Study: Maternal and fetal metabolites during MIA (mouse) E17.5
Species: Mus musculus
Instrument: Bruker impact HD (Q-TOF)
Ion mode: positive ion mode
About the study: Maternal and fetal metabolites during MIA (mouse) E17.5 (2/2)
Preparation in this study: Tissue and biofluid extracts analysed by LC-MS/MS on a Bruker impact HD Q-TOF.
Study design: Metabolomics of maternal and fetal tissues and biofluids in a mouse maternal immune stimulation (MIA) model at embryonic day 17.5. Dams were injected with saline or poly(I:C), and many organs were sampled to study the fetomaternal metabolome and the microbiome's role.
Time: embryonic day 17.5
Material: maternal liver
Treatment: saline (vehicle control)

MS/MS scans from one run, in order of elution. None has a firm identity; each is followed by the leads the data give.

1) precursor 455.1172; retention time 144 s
S, over 50%: 455.1175 [C18H24NaO12+ precursor]
M, 15 to 50%: 293.0653 [C14H13O7+]
W, up to 15%: 120.0811 139.0565 160.1129 183.0834 209.0736 218.1142 220.0211 229.0654 [C17H9O+] 258.1122 268.0782 275.0107 285.0711 291.0479 [C12H12NaO7+] 291.0964 292.1502 292.9830 293.0316 294.0710 295.0830 [C14H15O7+] 311.0455 341.0778 357.0746 363.1308 [C15H23O10+] 379.1638 384.1074 387.1284 407.0974 [C17H20NaO10+] 435.1367 435.1892 444.1543 445.2106 450.7086 453.0913 453.2351
Assignment: Best ion formula, uncertain: C18H24NaO12+.
Ranked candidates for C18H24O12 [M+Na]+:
Griselinoside, COC(=O)C1=COC(OC2OC(CO)C(O)C(O)C2O)C2C(C(=O)OC)CC(=O)C12: 31%
Asperulosidic acid, CC(=O)OCC1=CC(O)C2C(C(=O)O)=COC(OC3OC(CO)C(O)C(O)C3O)C12: 6%
not listed: 63%

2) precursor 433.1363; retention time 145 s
S, over 50%: 127.0383 [C6H7O3+] 271.0826 [C12H15O7+]
M, 15 to 50%: 253.0724 [C12H13O6+]
W, up to 15%: 101.0237 [C4H5O3+] 111.0517 137.0446 [C4H9O5+] 145.0470 148.1110 198.0408 207.0671 208.0649 218.0206 222.0335 223.9548 235.0525 250.1107 252.1015 252.2731 253.1042 271.0275 294.0289 295.0733 299.0923 [C17H15O5+] 316.9960 338.0350 344.1218 361.1033 370.2155 381.1311 399.1516 405.0858 407.8138 422.1677 431.1298 431.1559 433.1326
Assignment: Best ion formula, uncertain: C18H25O12+.

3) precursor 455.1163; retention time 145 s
S, over 50%: 455.1161 [C18H24NaO12+ precursor]
M, 15 to 50%: 293.0665 [C14H13O7+]
W, up to 15%: 84.0895 139.0644 180.0883 185.0259 187.9722 199.0699 203.0473 212.0386 242.0952 262.0318 272.0753 276.1406 278.8990 282.0513 294.0435 294.0653 301.1372 318.1400 329.0786 338.1028 352.0645 [C12H16O12+•] 363.2283 371.0734 374.1372 376.1350 378.9929 382.0427 405.1113 410.1132 410.8244 413.1124 413.6832 416.1064 431.6848
Assignment: C18H24NaO12+; most likely C18H24O12 as [M+Na]+. No structure assigned. This scan alone may not settle the call.
Ranked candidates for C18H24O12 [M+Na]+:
Griselinoside, COC(=O)C1=COC(OC2OC(CO)C(O)C(O)C2O)C2C(C(=O)OC)CC(=O)C12: 23%
Asperulosidic acid, CC(=O)OCC1=CC(O)C2C(C(=O)O)=COC(OC3OC(CO)C(O)C(O)C3O)C12: 7%
not listed: 70%

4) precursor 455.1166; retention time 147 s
S, over 50%: 455.1177 [C18H24NaO12+ precursor]
M, 15 to 50%: 293.0664 [C14H13O7+]
W, up to 15%: 112.0491 120.0851 130.0888 135.0566 138.0539 140.0709 142.0566 152.0542 188.0710 190.1236 194.1210 207.0650 [C11H11O4+] 219.0551 243.0499 [C10H11O7+] 246.0765 255.1025 [C16H15O3+] 263.1161 294.0637 310.6781 314.1229 315.0831 [C15H16NaO6+] 328.0661 329.0886 [C14H17O9+] 344.0759 348.0675 350.0977 370.1640 399.1008 403.1755 407.1118 429.6634 438.7914 453.1056 453.1381
Assignment: C18H24NaO12+; most likely C18H24O12 as [M+Na]+. No structure assigned. This scan alone may not settle the call.
Ranked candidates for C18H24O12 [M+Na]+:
Griselinoside, COC(=O)C1=COC(OC2OC(CO)C(O)C(O)C2O)C2C(C(=O)OC)CC(=O)C12: 23%
Asperulosidic acid, CC(=O)OCC1=CC(O)C2C(C(=O)O)=COC(OC3OC(CO)C(O)C(O)C3O)C12: 7%
not listed: 70%

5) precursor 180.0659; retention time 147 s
S, over 50%: 152.0705 [C8H10NO2+] 180.0663 [C9H10NO3+ precursor]
M, 15 to 50%: 108.0440 [C6H6NO+] 134.0607 [C8H8NO+] 157.0396
W, up to 15%: 96.9666 105.0404 106.0638 108.0726 109.0482 135.0423 135.0655 148.0289 151.9995 152.9662 157.9763 162.0605 166.0775
Assignment: [M+H]+ of C9H9NO3; best candidate, uncertain: Hippuric acid, O=C(O)CNC(=O)c1ccccc1. Class: Benzene and substituted derivatives. This scan alone may not settle the call.
Ranked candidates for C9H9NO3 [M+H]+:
Hippuric acid, O=C(O)CNC(=O)c1ccccc1: 66%
not listed: 34%

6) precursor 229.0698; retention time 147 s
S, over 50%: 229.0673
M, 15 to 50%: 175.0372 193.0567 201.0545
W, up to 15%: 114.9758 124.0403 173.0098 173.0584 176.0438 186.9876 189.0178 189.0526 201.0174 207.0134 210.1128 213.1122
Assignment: Losses from the precursor: 3 H2O to 175.0372. Small ions: 124.0403 C6H6NO2+.

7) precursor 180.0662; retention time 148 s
S, over 50%: 152.0709 [C8H10NO2+] 180.0657 [C9H10NO3+ precursor]
M, 15 to 50%: 108.0435 134.0597 [C8H8NO+] 153.0760
W, up to 15%: 85.0579 95.9743 102.9437 109.9338 111.9661 124.0372 125.8512 126.0099 135.0623 136.0788 139.0858 148.1076 151.0163 151.0757 151.1006 163.9432 164.9897
Assignment: [M+H]+ of C9H9NO3, probably Hippuric acid, O=C(O)CNC(=O)c1ccccc1. Class: Benzene and substituted derivatives. This scan alone may not settle the call.
Ranked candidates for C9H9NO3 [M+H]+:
Hippuric acid, O=C(O)CNC(=O)c1ccccc1: 85%
not listed: 15%

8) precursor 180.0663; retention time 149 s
S, over 50%: 152.0708 [C8H10NO2+] 180.0659 [C9H10NO3+ precursor]
M, 15 to 50%: 108.0437 [C6H6NO+] 134.0609 [C8H8NO+]
W, up to 15%: 94.0604 105.0381 106.0695 109.0487 109.8592 117.0511 124.0387 126.0384 131.0042 134.9915 135.0475 136.0677 138.0904 148.0327 149.0376 153.0771 157.0399 159.1036 161.0611 166.0439 176.0678
Assignment: [M+H]+ of C9H9NO3, probably Hippuric acid, O=C(O)CNC(=O)c1ccccc1. Class: Benzene and substituted derivatives. This scan alone may not settle the call.
Ranked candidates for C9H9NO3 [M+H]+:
Hippuric acid, O=C(O)CNC(=O)c1ccccc1: 85%
not listed: 15%

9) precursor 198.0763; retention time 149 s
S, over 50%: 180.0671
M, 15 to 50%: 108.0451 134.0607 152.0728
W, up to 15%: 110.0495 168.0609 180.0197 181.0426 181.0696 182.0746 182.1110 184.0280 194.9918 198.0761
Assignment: Best ion formula, uncertain: C9H12NO4+. Another ion of the same compound would help confirm this.

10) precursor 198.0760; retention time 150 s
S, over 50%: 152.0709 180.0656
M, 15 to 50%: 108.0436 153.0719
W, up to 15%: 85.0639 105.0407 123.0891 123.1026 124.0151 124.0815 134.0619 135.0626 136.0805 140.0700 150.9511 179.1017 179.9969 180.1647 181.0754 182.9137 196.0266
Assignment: Formula candidates: C9H12NO4+ 0.92. The first would be C9H11NO4 as [M+H]+. Under C9H12NO4+: fragments: 180.0656 C9H10NO3+, 152.0709 C8H10NO2+, 140.0700 C7H10NO2+, 108.0436 C6H6NO+. Losses from the precursor: H2O to 180.0656, CH2O2 to 152.0709.

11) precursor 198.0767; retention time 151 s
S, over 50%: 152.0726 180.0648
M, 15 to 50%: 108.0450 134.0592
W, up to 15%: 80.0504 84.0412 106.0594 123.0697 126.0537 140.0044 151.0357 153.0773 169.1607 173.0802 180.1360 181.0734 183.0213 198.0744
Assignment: Best ion formula, uncertain: C9H12NO4+. Another ion of the same compound would help confirm this.

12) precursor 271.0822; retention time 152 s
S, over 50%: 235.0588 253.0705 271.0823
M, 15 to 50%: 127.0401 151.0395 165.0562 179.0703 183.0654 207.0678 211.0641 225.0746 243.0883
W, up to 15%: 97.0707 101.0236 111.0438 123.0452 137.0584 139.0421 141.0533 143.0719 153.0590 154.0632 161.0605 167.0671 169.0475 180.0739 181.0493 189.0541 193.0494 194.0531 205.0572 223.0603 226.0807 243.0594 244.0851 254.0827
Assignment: The ion is C12H15O7+. This scan alone may not settle the call.

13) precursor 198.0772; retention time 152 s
S, over 50%: 152.0719 180.0653 [C9H10NO3+]
M, 15 to 50%: 108.0443 [C6H6NO+] 134.0610 [C8H8NO+]
W, up to 15%: 84.0457 93.9612 94.0698 110.0489 120.0841 135.0688 136.0786 140.0340 [C6H6NO3+] 176.9751 181.0655
Assignment: Best ion formula, uncertain: C9H12NO4+. Another ion of the same compound would help confirm this.

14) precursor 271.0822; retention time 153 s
S, over 50%: 253.0715 [C12H13O6+] 271.0813 [C12H15O7+ precursor]
M, 15 to 50%: 127.0402 165.0563 169.0499 [C8H9O4+] 183.0662 [C9H11O4+] 193.0506 [C10H9O4+] 207.0660 [C11H11O4+] 211.0643 225.0767 [C11H13O5+] 235.0621 243.0875 [C11H15O6+]
W, up to 15%: 95.0507 101.0215 101.0603 [C5H9O2+] 123.0422 125.0250 143.0718 147.0447 [C9H7O2+] 151.0398 [C8H7O3+] 153.0555 [C8H9O3+] 166.0542 167.0716 179.0693 181.0482 193.0288 194.0508 196.0700 197.0453 [C9H9O5+] 210.0534 223.0571 226.0747 229.0695 236.0603 244.0919 254.0754
Assignment: C12H15O7+; most likely C12H14O7 as [M+H]+. No structure assigned.

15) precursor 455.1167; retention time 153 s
S, over 50%: 455.1178 [C18H24NaO12+ precursor]
M, 15 to 50%: 293.0647 [C12H14NaO7+]
W, up to 15%: 129.0781 164.0509 177.0296 180.0699 192.0315 207.0817 233.0429 233.1384 241.0012 242.0765 249.0196 254.0827 257.0593 263.0181 267.0242 272.0914 283.0402 290.0583 291.0488 294.0673 299.0639 300.1064 327.0573 [C10H15O12+] 328.0647 343.7645 373.1049 398.0451 407.1098 408.1225 436.1721 436.4355 452.1167 453.1531 453.3306
Assignment: C18H24NaO12+; most likely C18H24O12 as [M+Na]+. No structure assigned.
Ranked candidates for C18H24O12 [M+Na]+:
Griselinoside, COC(=O)C1=COC(OC2OC(CO)C(O)C(O)C2O)C2C(C(=O)OC)CC(=O)C12: 21%
Asperulosidic acid, CC(=O)OCC1=CC(O)C2C(C(=O)O)=COC(OC3OC(CO)C(O)C(O)C3O)C12: 7%
not listed: 72%
